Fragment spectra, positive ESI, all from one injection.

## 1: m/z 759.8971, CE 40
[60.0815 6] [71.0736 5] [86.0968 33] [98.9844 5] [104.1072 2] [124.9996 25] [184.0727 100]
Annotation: By mass alone: 86.0968 C5H12N+, 60.0815 C3H10N+. No formula scored well. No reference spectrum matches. The spectrum may be mixed. Retention time: 8.9 min.

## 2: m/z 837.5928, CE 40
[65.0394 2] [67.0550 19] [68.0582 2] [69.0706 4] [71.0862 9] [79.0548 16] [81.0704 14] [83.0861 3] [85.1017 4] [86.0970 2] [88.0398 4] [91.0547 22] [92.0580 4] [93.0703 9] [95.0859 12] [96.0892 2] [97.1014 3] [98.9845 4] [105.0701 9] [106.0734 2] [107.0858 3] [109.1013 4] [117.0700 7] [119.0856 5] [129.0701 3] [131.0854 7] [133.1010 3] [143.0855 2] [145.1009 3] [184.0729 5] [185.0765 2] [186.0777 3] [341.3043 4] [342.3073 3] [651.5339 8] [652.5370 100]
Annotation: By mass alone: 131.0854 C10H11+, 117.0700 C9H9+, 105.0701 C8H9+, 95.0859 C7H11+, 93.0703 C7H9+, 91.0547 C7H7+, 81.0704 C6H9+, 79.0548 C6H7+, 71.0862 C5H11+, 67.0550 C5H7+. Possible markers: 91.0547 (benzyl or tropylium). No formula scored well. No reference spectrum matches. The spectrum may be mixed. Retention time: 6.5 min.

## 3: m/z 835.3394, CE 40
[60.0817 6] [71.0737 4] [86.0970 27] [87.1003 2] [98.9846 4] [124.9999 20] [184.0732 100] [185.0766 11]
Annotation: By mass alone: 86.0970 C5H12N+, 60.0817 C3H10N+. No formula scored well. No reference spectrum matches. The spectrum may be mixed. Retention time: 8.5 min.

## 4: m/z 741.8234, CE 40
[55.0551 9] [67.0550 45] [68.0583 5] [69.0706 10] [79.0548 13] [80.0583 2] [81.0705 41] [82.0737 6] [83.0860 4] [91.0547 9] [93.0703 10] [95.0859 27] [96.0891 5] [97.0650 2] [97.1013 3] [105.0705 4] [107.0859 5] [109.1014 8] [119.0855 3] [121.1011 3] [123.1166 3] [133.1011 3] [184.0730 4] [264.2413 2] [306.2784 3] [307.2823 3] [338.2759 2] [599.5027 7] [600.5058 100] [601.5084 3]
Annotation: By mass alone: 109.1014 C8H13+, 95.0859 C7H11+, 93.0703 C7H9+, 91.0547 C7H7+, 81.0705 C6H9+, 79.0548 C6H7+, 69.0706 C5H9+, 67.0550 C5H7+, 55.0551 C4H7+. No formula scored well. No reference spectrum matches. The spectrum may be mixed. Retention time: 6.4 min.

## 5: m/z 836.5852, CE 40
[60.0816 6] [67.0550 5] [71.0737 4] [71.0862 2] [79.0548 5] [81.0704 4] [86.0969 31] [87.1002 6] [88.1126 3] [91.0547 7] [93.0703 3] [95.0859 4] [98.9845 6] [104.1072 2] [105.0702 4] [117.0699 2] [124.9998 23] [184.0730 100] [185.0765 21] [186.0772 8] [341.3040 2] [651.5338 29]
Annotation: By mass alone: 91.0547 C7H7+, 86.0969 C5H12N+, 67.0550 C5H7+, 60.0816 C3H10N+. No formula scored well. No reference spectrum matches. The spectrum may be mixed. Retention time: 7.1 min.

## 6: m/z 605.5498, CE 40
[55.0551 20](C4H7+) [57.0708 33](C4H9+) [60.0261 7] [67.0549 36](C5H7+) [69.0706 33](C5H9+) [71.0861 14](C5H11+) [75.0769 6] [79.0550 10](C6H7+) [81.0704 45](C6H9+) [83.0862 17](C6H11+) [93.0707 12](C7H9+) [95.0860 37](C7H11+) [97.1017 14](C7H13+) [109.1014 17](C8H13+) [123.1169 9](C9H15+) [345.3326 7] [442.0927 9] [605.5502 100](C39H73O4+ (precursor))
Annotation: Ion C39H73O4+, likely [M+H-H2O]+ of C39H74O5; structure open. Class: Glycerolipids. Retention time: 8.5 min.

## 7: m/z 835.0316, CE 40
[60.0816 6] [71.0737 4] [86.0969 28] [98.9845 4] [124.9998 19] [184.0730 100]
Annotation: By mass alone: 86.0969 C5H12N+, 60.0816 C3H10N+. No formula scored well. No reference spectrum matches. The spectrum may be mixed. Retention time: 8.4 min.

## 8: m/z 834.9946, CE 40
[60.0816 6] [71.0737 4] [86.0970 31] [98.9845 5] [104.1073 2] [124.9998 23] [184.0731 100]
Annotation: By mass alone: 86.0970 C5H12N+, 60.0816 C3H10N+. No formula scored well. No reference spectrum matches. The spectrum may be mixed. Retention time: 8.4 min.

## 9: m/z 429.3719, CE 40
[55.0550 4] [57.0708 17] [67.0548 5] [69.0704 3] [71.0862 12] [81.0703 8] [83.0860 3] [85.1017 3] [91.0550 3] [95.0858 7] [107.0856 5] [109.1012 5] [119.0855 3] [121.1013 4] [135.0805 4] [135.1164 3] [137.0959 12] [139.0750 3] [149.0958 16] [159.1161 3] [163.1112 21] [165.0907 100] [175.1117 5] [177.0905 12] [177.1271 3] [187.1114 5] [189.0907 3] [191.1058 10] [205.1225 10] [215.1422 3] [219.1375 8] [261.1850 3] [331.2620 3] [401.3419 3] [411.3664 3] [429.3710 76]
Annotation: Ranked ion formulas (unconfirmed): C29H49O2+ (88% of fragment height). Under C29H49O2+: main product ions: 219.1375 C14H19O2+, 205.1225 C13H17O2+, 187.1114 C13H15O+, 177.0905 C11H13O2+, 175.1117 C12H15O+, 165.0907 C10H13O2+, 149.0958 C10H13O+, 137.0959 C9H13O+, 135.0805 C9H11O+, 109.1012 C8H13+, 107.0856 C8H11+, 95.0858 C7H11+, 81.0703 C6H9+, 71.0862 C5H11+, 67.0548 C5H7+, 57.0708 C4H9+. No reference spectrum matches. Retention time: 7.2 min.

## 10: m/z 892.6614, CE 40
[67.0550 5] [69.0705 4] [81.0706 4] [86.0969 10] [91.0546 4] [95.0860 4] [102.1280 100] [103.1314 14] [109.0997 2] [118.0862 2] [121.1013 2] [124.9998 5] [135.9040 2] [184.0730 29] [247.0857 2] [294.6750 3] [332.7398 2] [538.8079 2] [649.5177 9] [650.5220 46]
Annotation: By mass alone: 102.1280 C6H16N+, 86.0969 C5H12N+. No formula scored well. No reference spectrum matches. Retention time: 7.0 min.

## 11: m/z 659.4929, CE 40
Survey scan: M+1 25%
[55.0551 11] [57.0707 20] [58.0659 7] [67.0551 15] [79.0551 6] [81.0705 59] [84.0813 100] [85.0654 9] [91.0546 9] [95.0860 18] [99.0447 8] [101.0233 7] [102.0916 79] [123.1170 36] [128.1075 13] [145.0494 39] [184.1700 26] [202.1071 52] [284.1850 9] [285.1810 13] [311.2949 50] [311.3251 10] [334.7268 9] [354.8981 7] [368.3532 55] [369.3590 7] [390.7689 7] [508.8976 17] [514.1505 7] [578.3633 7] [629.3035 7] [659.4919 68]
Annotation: By mass alone: 123.1170 C9H15+, 101.0233 C4H5O3+, 99.0447 C5H7O2+, 95.0860 C7H11+, 91.0546 C7H7+, 85.0654 C5H9O+, 84.0813 C5H10N+, 81.0705 C6H9+, 79.0551 C6H7+, 67.0551 C5H7+, 58.0659 C3H8N+, 57.0707 C4H9+, 55.0551 C4H7+. Possible markers: 84.0813 (lysine or pipecolate immonium). No formula scored well. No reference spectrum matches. Retention time: 7.1 min.

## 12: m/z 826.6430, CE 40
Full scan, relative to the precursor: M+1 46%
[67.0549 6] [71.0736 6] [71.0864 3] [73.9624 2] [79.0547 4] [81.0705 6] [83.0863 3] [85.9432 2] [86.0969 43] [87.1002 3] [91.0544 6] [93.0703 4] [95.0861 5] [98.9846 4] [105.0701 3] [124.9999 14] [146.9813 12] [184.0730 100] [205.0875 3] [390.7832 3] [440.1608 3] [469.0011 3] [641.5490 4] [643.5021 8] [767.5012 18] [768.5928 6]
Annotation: By mass alone: 91.0544 C7H7+, 86.0969 C5H12N+, 81.0705 C6H9+, 67.0549 C5H7+. No formula scored well. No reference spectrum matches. Retention time: 8.2 min.

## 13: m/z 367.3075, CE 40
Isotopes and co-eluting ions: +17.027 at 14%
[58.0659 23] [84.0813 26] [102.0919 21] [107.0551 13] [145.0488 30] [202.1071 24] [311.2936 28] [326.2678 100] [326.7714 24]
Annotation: By mass alone: 102.0919 C5H12NO+, 84.0813 C5H10N+, 58.0659 C3H8N+. Possible markers: 84.0813 (lysine or pipecolate immonium). No formula scored well. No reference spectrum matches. Retention time: 8.7 min.

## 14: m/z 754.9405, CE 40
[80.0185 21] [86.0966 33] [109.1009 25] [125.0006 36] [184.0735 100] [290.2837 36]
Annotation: By mass alone: 109.1009 C8H13+, 86.0966 C5H12N+. No formula scored well. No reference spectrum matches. Retention time: 6.4 min.

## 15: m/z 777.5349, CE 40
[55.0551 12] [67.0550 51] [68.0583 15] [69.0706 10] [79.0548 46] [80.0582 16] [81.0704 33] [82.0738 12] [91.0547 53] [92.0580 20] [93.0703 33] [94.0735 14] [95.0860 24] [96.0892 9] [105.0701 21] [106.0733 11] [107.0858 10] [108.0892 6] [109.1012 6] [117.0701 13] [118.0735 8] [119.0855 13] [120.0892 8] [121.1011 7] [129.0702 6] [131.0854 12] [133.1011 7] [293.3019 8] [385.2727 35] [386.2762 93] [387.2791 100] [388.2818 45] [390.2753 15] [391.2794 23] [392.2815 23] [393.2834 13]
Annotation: By mass alone: 133.1011 C10H13+, 131.0854 C10H11+, 129.0702 C10H9+, 121.1011 C9H13+, 119.0855 C9H11+, 117.0701 C9H9+, 109.1012 C8H13+, 107.0858 C8H11+, 105.0701 C8H9+, 95.0860 C7H11+, 93.0703 C7H9+, 91.0547 C7H7+, 81.0704 C6H9+, 79.0548 C6H7+, 69.0706 C5H9+, 67.0550 C5H7+, 55.0551 C4H7+. Possible markers: 91.0547 (benzyl or tropylium). No formula scored well. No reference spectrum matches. The spectrum may be mixed. Retention time: 8.0 min.

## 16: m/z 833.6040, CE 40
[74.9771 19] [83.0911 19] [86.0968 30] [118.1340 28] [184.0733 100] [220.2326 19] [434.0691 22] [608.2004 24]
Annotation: By mass alone: 118.1340 C5H16N3+, 86.0968 C5H12N+. No formula scored well. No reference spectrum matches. The spectrum may be mixed. Retention time: 8.3 min.

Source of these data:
Source: Mus musculus
Instrument: Thermo Q Exactive Plus Orbitrap
Study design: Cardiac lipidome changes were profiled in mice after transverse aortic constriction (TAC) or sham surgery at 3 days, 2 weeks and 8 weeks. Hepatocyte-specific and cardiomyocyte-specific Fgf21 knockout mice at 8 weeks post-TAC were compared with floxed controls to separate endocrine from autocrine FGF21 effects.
Method: positive ion mode, reversed phase C18
Genotype: Fgf21 floxed control (wild type)
Treatment: transverse aortic constriction
Material: heart
Time: 3 days post-surgery
Dataset: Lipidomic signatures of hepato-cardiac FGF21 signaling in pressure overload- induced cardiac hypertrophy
